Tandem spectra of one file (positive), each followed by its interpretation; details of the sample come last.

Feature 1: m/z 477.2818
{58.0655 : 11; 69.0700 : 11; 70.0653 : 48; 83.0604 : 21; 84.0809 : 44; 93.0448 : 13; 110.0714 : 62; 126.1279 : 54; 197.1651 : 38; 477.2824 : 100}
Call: Fragments with one fitting formula: 126.1279 C8H16N+, 110.0714 C5H8N3+, 93.0448 C5H5N2+, 84.0809 C5H10N+, 83.0604 C4H7N2+, 70.0653 C4H8N+, 69.0700 C5H9+, 58.0655 C3H8N+. Commonly read as 110.0714 (histidine immonium), 84.0809 (lysine or pipecolate immonium), 70.0653 (proline immonium), though other structures fit. Ranked ion formulas (unconfirmed): C23H37N6O5+ (score 0.32, explains 92%). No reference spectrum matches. Retention 9.4 min. Collision energy 53.

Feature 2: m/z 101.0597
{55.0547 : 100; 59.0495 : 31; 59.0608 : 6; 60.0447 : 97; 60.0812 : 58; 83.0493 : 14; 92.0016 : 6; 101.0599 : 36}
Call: Ion C5H9O2+, likely [M+H]+ of C5H8O2; structure open. Retention 9.6 min. Collision energy 53.

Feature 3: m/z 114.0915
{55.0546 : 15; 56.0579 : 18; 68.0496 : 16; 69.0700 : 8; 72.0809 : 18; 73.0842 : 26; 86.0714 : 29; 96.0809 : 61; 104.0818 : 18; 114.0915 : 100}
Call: Ion C6H12NO+, likely [M+H]+ of C6H11NO; structure open. The spectrum may be mixed. Retention 9.7 min. Collision energy 53.
Annotated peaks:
- 114.0915 C6H12NO+ precursor
- 96.0809 C6H10N+
- 72.0809 C4H10N+
- 69.0700 C5H9+
- 68.0496 C4H6N+
- 55.0546 C4H7+
Ranked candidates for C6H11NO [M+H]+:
- Caprolactam, OC1=NCCCCC1 (0.13)
- other (0.87)

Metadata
Species: Mus musculus
Instrument: Thermo Q Exactive Orbitrap
Material: duodenum intestinal content
Treatment: intracerebroventricular leptin
Dose: 3 µg per mouse
Time: 4 h after injection
Sample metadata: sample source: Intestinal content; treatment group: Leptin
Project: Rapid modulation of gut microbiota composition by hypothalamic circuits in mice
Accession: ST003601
